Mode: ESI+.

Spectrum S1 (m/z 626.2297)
[123.0630, 0.02] / [137.0599, 0.03] / [265.2528, 0.02] / [275.0955, 0.02] / [323.7936, 0.02] / [397.7818, 0.02] / [460.1420, 0.02] / [489.1581, 0.03] / [490.1668, 0.11] "C31H24NO5+ (C7H8N2O lost)" / [506.1604, 0.08] "C31H24NO6+ (C7H8N2 lost)" / [507.1659, 0.02] / [517.1567, 0.07] "C35H21N2O3+ (C3H11NO3 lost)" / [518.1612, 0.10] "C32H24NO6+ (C6H8N2 lost)" / [533.1478, 0.03] / [534.1576, 0.90] "C35H22N2O4+•" / [535.1605, 0.04] / [545.1481, 0.07] "C36H21N2O4+ (C2H11NO2 lost)" / [546.1569, 0.17] "C36H22N2O4+•" / [549.1814, 0.61] "C36H25N2O4+ (C2H7NO2 lost)" / [577.1765, 1.00] "C37H25N2O5+ (CH7NO lost)" / [585.1435, 0.02] / [594.1757, 0.02].
Annotation: Best ion formula, uncertain: C38H32N3O6+. This ion alone may not settle the call. Retention 269 s.

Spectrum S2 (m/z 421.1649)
[105.0702, 0.17] "C8H9+" / [107.0493, 0.36] "C7H7O+" / [121.0650, 0.29] "C8H9O+" / [133.0650, 1.00] "C9H9O+" / [137.0598, 1.00] "C8H9O2+" / [139.0390, 0.22] "C7H7O3+" / [153.0548, 0.72] "C8H9O3+" / [177.0546, 0.27] "C10H9O3+" / [191.0706, 0.32] "C11H11O3+" / [191.1066, 0.17] "C12H15O2+" / [203.0707, 0.39] "C12H11O3+" / [219.0813, 0.38] "C16H11O+" / [237.0914, 0.21] "C16H13O2+ (C9H12O4 lost)" / [239.0700, 0.25] "C15H11O3+ (C10H14O3 lost)" / [243.0650, 0.32] "C14H11O4+ (C11H14O2 lost)" / [247.0755, 0.27] "C17H11O2+ (C8H14O4 lost)" / [265.0857, 0.47] "C17H13O3+ (C8H12O3 lost)" / [273.0756, 0.42] "C15H13O5+ (C10H12O lost)" / [281.1177, 0.17] "C18H17O3+ (C7H8O3 lost)" / [297.1135, 0.39] "C18H17O4+ (C7H8O2 lost)" / [327.1232, 0.15] "C19H19O5+ (C6H6O lost)" / [389.1286, 0.83].
Annotation: Best ion formula, uncertain: C25H25O6+. Retention 244 s.

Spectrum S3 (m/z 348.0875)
[109.1017, 0.03] / [127.1214, 0.03] / [249.0805, 0.03] / [260.0435, 0.03] / [260.0708, 0.64] "C17H10NO2+ (C3H4O3 lost)" / [277.0740, 0.24] "C17H11NO3+•" / [288.0663, 0.11] "C18H10NO3+ (C2H4O2 lost)" / [292.0970, 0.41] "C18H14NO3+ (C2O2 lost)" / [306.0764, 0.21] "C18H12NO4+ (C2H2O lost)" / [320.0920, 1.00] "C19H14NO4+ (CO lost)" / [338.7647, 0.03] / [348.0877, 0.41] "precursor".
Annotation: Best ion formula, uncertain: C20H14NO5+. Retention 221 s.

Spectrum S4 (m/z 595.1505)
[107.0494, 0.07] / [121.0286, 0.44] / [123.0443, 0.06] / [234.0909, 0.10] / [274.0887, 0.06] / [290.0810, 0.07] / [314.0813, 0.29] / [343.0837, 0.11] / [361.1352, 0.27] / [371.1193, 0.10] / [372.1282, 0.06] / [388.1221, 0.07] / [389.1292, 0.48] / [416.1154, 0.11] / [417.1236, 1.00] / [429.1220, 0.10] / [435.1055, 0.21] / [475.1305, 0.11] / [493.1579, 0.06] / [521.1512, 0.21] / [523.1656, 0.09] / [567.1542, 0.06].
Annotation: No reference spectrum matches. No confident formula. Mass differences fit C2H2O3 to 521.1512. Fragments with one fitting formula: 123.0443 C7H7O2+, 107.0494 C7H7O+. Retention 231 s.

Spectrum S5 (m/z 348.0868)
[84.9599, 0.05] / [99.9475, 0.02] / [103.0070, 0.02] / [113.0597, 0.22] / [118.0870, 0.03] / [197.0127, 0.03] / [207.0326, 0.04] / [225.0437, 0.30] / [243.0546, 0.11] / [250.8955, 0.02] / [251.0231, 0.15] / [260.0708, 0.56] "C17H10NO2+ (C3H4O3 lost)" / [269.0336, 0.31] / [269.0637, 0.03] / [277.0737, 0.26] "C17H11NO3+•" / [288.0658, 0.12] "C18H10NO3+ (C2H4O2 lost)" / [292.0975, 0.49] "C18H14NO3+ (C2O2 lost)" / [306.0767, 0.23] "C18H12NO4+ (C2H2O lost)" / [307.0491, 0.37] / [320.0920, 1.00] "C19H14NO4+ (CO lost)" / [325.0595, 0.22] / [348.0873, 0.54] "precursor".
Annotation: Best ion formula, uncertain: C20H14NO5+. Retention 247 s.

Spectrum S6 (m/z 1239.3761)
[91.9056, 0.02] / [96.8767, 0.01] / [162.1725, 0.02] / [247.3129, 0.02] / [312.0634, 1.00] "C18H11NNaO3+" / [313.0674, 0.03] / [326.0783, 0.05] / [327.0862, 0.10] / [479.1000, 0.67] / [494.1240, 0.33] "C29H20NO7+" / [495.1299, 0.06] / [569.1453, 0.05] / [599.1569, 0.09] / [631.1851, 0.50] / [760.7643, 0.02] / [952.4229, 0.03].
Annotation: C76H56N4NaO12+; most likely C38H28N2O6 as [2M+Na]+. No structure assigned. This ion alone may not settle the call. Retention 271 s.

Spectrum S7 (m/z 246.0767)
[88.0756, 0.03] / [89.9616, 0.02] / [91.9029, 0.02] / [115.0763, 0.03] / [130.0651, 0.03] / [158.0598, 0.14] "C10H8NO+ (C3H4O3 lost)" / [176.1072, 0.03] / [186.0551, 0.63] "C11H8NO2+ (C2H4O2 lost)" / [188.0704, 0.03] / [194.0359, 0.11] / [200.0334, 0.02] / [203.0417, 0.81] / [211.1328, 0.02] / [212.0460, 0.06] / [214.0501, 0.37] "C12H8NO3+ (CH4O lost)" / [218.0815, 1.00] "C12H12NO3+ (CO lost)" / [228.2316, 0.02] / [232.0609, 0.08] "C12H10NO4+ (CH2 lost)" / [246.0763, 0.43] "precursor".
Annotation: Best ion formula, uncertain: C13H12NO4+. Retention 231 s.

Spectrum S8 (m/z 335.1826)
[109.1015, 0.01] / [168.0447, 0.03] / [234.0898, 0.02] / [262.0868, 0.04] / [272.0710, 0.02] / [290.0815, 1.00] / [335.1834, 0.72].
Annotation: Ion formula C17H28NaO5+; adduct and structure open. This ion alone may not settle the call. Much of the strong signal is not assigned to this ion. Retention 246 s.

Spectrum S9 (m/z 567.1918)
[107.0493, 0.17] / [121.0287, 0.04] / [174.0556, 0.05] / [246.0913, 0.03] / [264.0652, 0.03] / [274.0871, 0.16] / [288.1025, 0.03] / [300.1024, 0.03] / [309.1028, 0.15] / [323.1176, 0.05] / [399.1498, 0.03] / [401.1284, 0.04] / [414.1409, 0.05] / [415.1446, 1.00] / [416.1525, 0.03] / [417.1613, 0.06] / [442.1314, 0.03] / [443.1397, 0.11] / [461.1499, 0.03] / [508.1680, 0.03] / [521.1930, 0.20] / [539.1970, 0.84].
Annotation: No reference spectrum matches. Candidate ion formulas, none certain: C36H27N2O5+ (score 0.62, explains 93%); C28H31N4O7S+ (score 0.16, explains 93%). If right, neutral C36H26N2O5, [M+H]+. Assuming C36H27N2O5+: fragment formulas: 539.1970 C35H27N2O4+, 443.1397 C29H19N2O3+, 417.1613 C28H21N2O2+, 415.1446 C28H19N2O2+, 323.1176 C22H15N2O+, 309.1028 C21H13N2O+, 274.0871 C18H12NO2+, 174.0556 C10H8NO2+, 121.0287 C7H5O2+, 107.0493 C7H7O+. Mass differences fit CO to 539.1970. Retention 253 s.

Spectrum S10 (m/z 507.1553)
[107.0489, 0.02] / [121.0281, 0.02] / [137.0592, 0.03] / [269.0708, 0.02] / [315.0773, 0.02] / [323.0811, 0.02] / [341.0563, 0.03] / [341.0945, 0.02] / [359.1177, 0.05] "C25H15N2O+ (C5H8O5 lost)" / [371.1184, 0.06] "C26H15N2O+ (C4H8O5 lost)" / [372.1279, 0.04] / [387.1048, 0.08] / [388.1215, 0.03] / [399.1129, 0.06] "C27H15N2O2+ (C3H8O4 lost)" / [415.1084, 0.07] "C27H15N2O3+ (C3H8O3 lost)" / [416.1158, 1.00] "C27H16N2O3+•" / [420.1100, 0.01] / [431.1392, 0.04] / [443.1031, 0.17] "C28H15N2O4+ (C2H8O2 lost)" / [447.1321, 0.04] / [475.1288, 0.18] "C29H19N2O5+ (CH4O lost)" / [507.1558, 0.32] "precursor".
Annotation: Best ion formula, uncertain: C30H23N2O6+. Retention 259 s.
Chance of each structure for C30H22N2O6 [M+H]+: COC(=O)c1ccccc1N1C(=O)c2ccccc2N(c2ccccc2C(=O)OC)C(=O)c2ccccc21, p=10%; COC(=O)c1ccc(Nc2cccc3c2C(=O)c2cccc(Nc4ccc(C(=O)OC)cc4)c2C3=O)cc1, p=6%; COC(=O)c1ccccc1Nc1cccc2c1C(=O)c1cccc(Nc3ccccc3C(=O)OC)c1C2=O, p=5%; COC(=O)c1ccccc1Nc1ccc(Nc2ccccc2C(=O)OC)c2c1C(=O)c1ccccc1C2=O, p=4%; COC(=O)c1ccc(Nc2cccc3c2C(=O)c2c(Nc4ccc(C(=O)OC)cc4)cccc2C3=O)cc1, p=4%; none of these, p=71%

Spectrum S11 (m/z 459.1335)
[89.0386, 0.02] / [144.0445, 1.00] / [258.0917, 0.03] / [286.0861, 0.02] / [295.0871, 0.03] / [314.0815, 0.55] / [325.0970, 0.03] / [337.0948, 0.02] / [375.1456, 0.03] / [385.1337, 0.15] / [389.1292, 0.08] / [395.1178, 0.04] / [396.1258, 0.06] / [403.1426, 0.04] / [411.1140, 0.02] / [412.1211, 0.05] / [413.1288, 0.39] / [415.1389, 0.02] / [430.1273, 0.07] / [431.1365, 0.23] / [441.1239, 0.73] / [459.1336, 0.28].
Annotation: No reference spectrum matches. Candidate ion formulas, none certain: C21H23N4O6S+ (score 0.27, explains 89%). Mass differences fit H2O to 441.1239, CH2O2 to 413.1288, C2H2O3 to 385.1337. Retention 250 s.

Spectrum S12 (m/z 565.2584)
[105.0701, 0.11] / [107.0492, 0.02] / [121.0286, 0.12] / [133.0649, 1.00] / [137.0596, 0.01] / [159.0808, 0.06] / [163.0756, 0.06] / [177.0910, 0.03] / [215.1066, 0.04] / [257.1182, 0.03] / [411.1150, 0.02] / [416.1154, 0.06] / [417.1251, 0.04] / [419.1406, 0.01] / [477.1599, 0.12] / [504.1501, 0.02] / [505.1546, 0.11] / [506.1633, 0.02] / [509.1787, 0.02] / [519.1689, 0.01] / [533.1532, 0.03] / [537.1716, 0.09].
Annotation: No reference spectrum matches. Candidate ion formulas, none certain: C28H41N2O8S+ (score 0.08, explains 69%). Fragments with one fitting formula: 105.0701 C8H9+. Retention 271 s.

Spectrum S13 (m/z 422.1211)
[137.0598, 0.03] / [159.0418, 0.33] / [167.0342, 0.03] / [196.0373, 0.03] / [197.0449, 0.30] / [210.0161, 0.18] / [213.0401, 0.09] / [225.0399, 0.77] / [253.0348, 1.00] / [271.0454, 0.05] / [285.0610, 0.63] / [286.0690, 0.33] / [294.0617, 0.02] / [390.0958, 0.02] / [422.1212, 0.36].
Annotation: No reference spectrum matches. Candidate ion formulas, none certain: C21H21NNaO7+ (score 0.63, explains 100%); C16H25NO10P+ (score 0.29, explains 100%). If right, neutral C21H21NO7, [M+Na]+. Assuming C21H21NNaO7+: peaks explained: 286.0690 C13H13NNaO5+, 253.0348 C11H9O7+, 225.0399 C10H9O6+, 213.0401 C9H9O6+, 197.0449 C9H9O5+, 159.0418 C8H8NaO2+. Retention 229 s.

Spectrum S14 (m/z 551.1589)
[121.0285, 0.33] "C7H5O2+" / [144.0445, 1.00] "C9H6NO+" / [264.0656, 0.11] / [274.0867, 0.26] / [275.0897, 0.11] / [288.0660, 0.14] / [290.0820, 0.11] / [314.0802, 0.13] "C12H16N3O5S+" / [378.1139, 0.15] "C25H16NO3+ (C2H11N3O4S lost)" / [389.1295, 0.48] / [401.1302, 0.21] "C21H23NO5S+•" / [406.1080, 0.22] / [417.1232, 0.35] "C19H21N4O5S+ (C8H6O2 lost)" / [429.1241, 0.20] "C20H21N4O5S+ (C7H6O2 lost)" / [434.1043, 0.13] "C22H18N4O4S+•" / [495.1689, 0.11] "C25H27N4O5S+ (C2O2 lost)" / [505.1516, 0.28] / [507.1736, 0.23] / [519.1207, 0.14] / [523.1656, 0.97] "C26H27N4O6S+ (CO lost)" / [533.1496, 0.42] "C27H25N4O6S+ (H2O lost)" / [551.1580, 0.51] "precursor".
Annotation: Best ion formula, uncertain: C27H27N4O7S+. Retention 262 s.

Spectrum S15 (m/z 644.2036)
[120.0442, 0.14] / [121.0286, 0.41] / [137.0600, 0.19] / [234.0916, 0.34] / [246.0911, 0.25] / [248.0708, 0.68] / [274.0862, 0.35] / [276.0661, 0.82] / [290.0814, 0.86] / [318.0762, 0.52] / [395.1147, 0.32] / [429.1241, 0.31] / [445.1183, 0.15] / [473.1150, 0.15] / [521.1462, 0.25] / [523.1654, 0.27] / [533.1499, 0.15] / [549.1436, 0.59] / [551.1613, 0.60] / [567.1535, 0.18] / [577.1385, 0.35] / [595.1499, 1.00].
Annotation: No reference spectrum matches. Candidate ion formulas, none certain: C37H30N3O8+ (score 0.12, explains 100%). Fragments with one fitting formula: 137.0600 C8H9O2+. Retention 240 s.

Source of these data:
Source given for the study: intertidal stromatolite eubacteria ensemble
Mass spectrometer: Q Exactive
Study design: Stromatolite samples from an intertidal pool were profiled by LC-MS/MS for natural products. Four subsamples (flags) were extracted, and one bulk extract was separated into C18 flash chromatography fractions.
Preparation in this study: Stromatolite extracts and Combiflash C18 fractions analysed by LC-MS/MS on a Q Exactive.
Sample: setting: intertidal pool
Dataset: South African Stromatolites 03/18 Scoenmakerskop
